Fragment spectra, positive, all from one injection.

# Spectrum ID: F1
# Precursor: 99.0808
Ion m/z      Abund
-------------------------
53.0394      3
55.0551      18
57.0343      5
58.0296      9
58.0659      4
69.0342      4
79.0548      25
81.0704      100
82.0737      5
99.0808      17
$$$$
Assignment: C6H11O+; most likely C6H10O as [M+H]+. No structure assigned. Estimated probability 0.78. Elutes at 15.1 min. Energy setting: 55.
Annotated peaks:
- 55.0551 C4H7+ loss of C2H4O
- 57.0343 C3H5O+ loss of C3H6
- 69.0342 C4H5O+ loss of C2H6
- 81.0704 C6H9+ loss of H2O
- 99.0808 C6H11O+ precursor
Structure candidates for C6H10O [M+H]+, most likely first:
- Cyclohexanone, O=C1CCCCC1 0.25
- 3-methylcyclopentanone, CC1CCC(=O)C1 0.08
- 4-hexen-3-one, CC=CC(=O)CC 0.07
- none of these 0.60

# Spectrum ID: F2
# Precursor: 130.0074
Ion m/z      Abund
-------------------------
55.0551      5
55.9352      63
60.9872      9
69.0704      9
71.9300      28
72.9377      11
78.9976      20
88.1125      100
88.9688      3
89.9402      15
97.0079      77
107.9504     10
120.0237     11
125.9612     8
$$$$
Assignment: No annotation. The spectrum may be mixed. Elutes at 21.6 min. Energy setting: 55.

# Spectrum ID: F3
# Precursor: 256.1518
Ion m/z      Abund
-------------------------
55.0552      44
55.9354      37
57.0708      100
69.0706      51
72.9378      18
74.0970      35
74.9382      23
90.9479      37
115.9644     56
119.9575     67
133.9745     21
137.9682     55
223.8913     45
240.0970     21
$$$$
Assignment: Small ions: 74.0970 C4H12N+. Elutes at 23.4 min. Energy setting: 55.

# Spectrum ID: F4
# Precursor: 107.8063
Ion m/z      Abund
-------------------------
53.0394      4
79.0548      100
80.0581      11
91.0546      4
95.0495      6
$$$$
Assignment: Unknown. Elutes at 21.0 min. Energy setting: 55.

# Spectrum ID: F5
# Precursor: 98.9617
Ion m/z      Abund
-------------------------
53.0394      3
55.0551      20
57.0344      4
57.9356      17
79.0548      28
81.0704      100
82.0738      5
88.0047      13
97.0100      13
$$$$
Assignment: No confident match or formula. The spectrum may be mixed. Elutes at 16.5 min. Energy setting: 55.

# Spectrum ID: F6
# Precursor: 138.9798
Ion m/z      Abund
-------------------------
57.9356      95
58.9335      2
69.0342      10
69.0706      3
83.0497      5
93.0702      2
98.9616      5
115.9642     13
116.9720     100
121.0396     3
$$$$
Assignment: Reads as inorganic or metal-containing ion. Estimated probability 0.80. Elutes at 16.5 min. Energy setting: 55.

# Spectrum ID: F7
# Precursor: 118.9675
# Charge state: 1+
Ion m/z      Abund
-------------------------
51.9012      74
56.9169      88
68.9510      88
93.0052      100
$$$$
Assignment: Reads as inorganic or metal-containing ion. Estimated probability 0.65. The spectrum may be mixed. Elutes at 20.1 min. Energy setting: 55.

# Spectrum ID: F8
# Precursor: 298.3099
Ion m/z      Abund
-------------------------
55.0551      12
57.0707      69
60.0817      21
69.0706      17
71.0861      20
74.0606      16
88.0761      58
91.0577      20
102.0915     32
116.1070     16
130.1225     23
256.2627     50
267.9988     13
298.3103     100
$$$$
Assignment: [M+H]+ of C19H39NO; a weak lead is N-octylundecanamide, CCCCCCCCCCC(=O)NCCCCCCCC or something close to it. Estimated probability 0.52. Elutes at 15.0 min. Energy setting: 55.
Annotated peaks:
- 55.0551 C4H7+
- 57.0707 C4H9+
- 60.0817 C3H10N+
- 69.0706 C5H9+
- 71.0861 C5H11+
- 74.0606 C3H8NO+
- 88.0761 C4H10NO+
- 102.0915 C5H12NO+
- 116.1070 C6H14NO+
- 130.1225 C7H16NO+
- 298.3103 C19H40NO+ precursor
Structure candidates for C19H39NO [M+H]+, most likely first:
- Hexadecanoic acid propylamide, CCCCCCCCCCCCCCCC(=O)NCCC 0.30
- N-octylundecanamide, CCCCCCCCCCC(=O)NCCCCCCCC 0.05
- nonadecanamide, CCCCCCCCCCCCCCCCCCC(N)=O 0.04
- none of these 0.61

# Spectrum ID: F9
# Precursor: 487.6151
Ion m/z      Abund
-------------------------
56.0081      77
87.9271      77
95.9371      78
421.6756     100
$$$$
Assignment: Reads as inorganic or metal-containing ion. Estimated probability 0.65. Elutes at 23.7 min. Energy setting: 55.

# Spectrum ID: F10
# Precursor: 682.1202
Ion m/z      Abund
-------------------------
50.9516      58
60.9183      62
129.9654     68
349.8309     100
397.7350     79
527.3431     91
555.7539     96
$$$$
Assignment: Reads as inorganic or metal-containing ion. Estimated probability 0.65. Elutes at 23.1 min. Energy setting: 55.

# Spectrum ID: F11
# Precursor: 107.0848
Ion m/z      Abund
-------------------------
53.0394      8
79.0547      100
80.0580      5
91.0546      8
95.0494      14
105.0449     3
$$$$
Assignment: Precursor loses C2H4 to 79.0547. Small ions: 91.0546 C7H7+, 79.0547 C6H7+. Elutes at 21.8 min. Energy setting: 55.

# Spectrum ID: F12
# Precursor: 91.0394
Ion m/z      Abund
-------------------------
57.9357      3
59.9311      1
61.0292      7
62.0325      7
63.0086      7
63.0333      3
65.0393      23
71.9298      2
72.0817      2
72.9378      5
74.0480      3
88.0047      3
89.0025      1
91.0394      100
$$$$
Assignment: Precursor loses C2H4 to 63.0086, CH2O to 61.0292. Elutes at 19.7 min. Energy setting: 55.

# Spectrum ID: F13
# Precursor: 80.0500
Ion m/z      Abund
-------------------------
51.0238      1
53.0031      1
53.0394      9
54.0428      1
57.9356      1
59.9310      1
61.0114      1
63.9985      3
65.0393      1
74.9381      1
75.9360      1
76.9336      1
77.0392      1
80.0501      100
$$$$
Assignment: Precursor loses HCN to 53.0394. Elutes at 16.6 min. Energy setting: 55.

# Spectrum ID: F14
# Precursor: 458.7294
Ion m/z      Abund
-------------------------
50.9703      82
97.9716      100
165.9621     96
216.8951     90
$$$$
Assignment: Reads as inorganic or metal-containing ion. Estimated probability 0.65. Elutes at 22.6 min. Energy setting: 55.

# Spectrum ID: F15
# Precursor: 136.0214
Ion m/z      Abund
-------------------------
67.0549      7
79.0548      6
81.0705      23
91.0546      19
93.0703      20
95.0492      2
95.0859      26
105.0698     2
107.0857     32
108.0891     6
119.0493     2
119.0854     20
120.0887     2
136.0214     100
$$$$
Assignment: Best ion formula, uncertain: C7H6NS+. Much of the strong signal is not assigned to this ion. Elutes at 21.7 min. Energy setting: 55.

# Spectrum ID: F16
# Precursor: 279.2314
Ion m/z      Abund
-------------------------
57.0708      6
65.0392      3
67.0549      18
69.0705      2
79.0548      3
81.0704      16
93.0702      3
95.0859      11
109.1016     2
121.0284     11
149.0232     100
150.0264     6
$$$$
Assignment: Composition C18H31O2+; not identified further. Much of the strong signal is not assigned to this ion. The spectrum may be mixed. Elutes at 15.1 min. Energy setting: 55.

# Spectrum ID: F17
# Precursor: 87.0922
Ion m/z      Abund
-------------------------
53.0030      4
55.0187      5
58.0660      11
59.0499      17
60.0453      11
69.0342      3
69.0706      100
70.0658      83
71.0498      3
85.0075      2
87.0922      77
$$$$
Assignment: C4H11N2+; most likely C4H10N2 as [M+H]+. No structure assigned. The spectrum may be mixed. Elutes at 22.2 min. Energy setting: 55.

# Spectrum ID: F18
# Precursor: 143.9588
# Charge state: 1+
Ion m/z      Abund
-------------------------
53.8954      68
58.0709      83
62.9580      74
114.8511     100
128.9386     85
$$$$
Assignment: Reads as inorganic or metal-containing ion. Estimated probability 0.65. Elutes at 21.4 min. Energy setting: 55.

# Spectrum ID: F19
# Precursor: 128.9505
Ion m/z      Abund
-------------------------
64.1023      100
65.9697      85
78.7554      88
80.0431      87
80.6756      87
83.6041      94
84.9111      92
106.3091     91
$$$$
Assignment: Reads as iron adduct ion (FeC2H3NO2+). This scan alone may not settle the call. Estimated probability 0.90. Elutes at 20.3 min. Energy setting: 55.

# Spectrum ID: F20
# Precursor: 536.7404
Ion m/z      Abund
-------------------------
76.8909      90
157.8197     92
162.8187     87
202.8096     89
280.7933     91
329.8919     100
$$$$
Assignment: Reads as inorganic or metal-containing ion. Estimated probability 0.65. Elutes at 21.3 min. Energy setting: 55.

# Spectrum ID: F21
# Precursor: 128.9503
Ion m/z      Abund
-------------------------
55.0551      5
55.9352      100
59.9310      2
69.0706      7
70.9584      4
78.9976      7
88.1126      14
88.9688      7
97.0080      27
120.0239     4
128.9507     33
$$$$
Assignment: Reads as iron adduct ion (FeC2H3NO2+). Estimated probability 0.97. Elutes at 21.7 min. Energy setting: 55.

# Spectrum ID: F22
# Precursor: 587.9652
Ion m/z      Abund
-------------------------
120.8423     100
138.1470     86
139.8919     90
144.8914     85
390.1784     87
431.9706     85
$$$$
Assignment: Reads as inorganic or metal-containing ion. Estimated probability 0.65. Elutes at 22.4 min. Energy setting: 55.

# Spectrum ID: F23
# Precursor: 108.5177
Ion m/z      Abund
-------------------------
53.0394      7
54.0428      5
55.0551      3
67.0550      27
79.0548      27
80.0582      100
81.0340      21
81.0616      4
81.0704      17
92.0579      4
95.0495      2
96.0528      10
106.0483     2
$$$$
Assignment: Not annotated. Elutes at 21.5 min. Energy setting: 55.

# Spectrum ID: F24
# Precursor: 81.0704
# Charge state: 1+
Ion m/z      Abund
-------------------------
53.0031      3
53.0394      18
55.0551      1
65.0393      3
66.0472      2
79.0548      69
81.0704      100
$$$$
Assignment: Precursor loses C2H4 to 53.0394. Small ions: 79.0548 C6H7+. Elutes at 17.8 min. Energy setting: 55.

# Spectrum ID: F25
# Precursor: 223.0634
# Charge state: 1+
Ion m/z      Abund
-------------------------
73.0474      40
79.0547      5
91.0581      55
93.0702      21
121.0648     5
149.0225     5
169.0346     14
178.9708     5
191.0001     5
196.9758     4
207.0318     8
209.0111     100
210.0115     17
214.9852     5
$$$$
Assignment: Small ions: 121.0648 C8H9O+, 93.0702 C7H9+. Elutes at 18.2 min. Energy setting: 55.

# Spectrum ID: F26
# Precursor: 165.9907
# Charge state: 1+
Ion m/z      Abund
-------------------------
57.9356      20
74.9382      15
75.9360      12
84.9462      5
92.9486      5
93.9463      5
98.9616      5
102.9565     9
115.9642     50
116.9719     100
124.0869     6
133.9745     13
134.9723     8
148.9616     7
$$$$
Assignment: Reads as inorganic or metal-containing ion. Estimated probability 0.80. Elutes at 16.6 min. Energy setting: 55.

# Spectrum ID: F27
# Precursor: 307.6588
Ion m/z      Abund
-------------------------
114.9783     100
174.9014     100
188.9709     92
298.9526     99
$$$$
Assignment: Reads as inorganic or metal-containing ion. Estimated probability 0.65. Elutes at 21.2 min. Energy setting: 55.

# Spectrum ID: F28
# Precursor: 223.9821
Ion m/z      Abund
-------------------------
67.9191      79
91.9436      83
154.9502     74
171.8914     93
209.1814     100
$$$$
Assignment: Reads as inorganic or metal-containing ion. Estimated probability 0.65. Elutes at 23.0 min. Energy setting: 55.

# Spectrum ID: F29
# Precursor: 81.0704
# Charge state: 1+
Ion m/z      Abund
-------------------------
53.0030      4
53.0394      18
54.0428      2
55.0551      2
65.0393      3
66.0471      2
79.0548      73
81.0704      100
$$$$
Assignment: Precursor loses C2H4 to 53.0394. Small ions: 79.0548 C6H7+. Elutes at 21.6 min. Energy setting: 55.

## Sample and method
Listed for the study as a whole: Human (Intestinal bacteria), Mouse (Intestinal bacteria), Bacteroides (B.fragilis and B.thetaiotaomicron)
Mass spectrometer: Thermo Q-Exactive HF
Material: microbial cells
Treatment: 13C-labelled inulin tracer
Time: 24 h
Method: Fmoc-derivatization-LC-HRMS
Sample metadata: sample source: Human feces
Data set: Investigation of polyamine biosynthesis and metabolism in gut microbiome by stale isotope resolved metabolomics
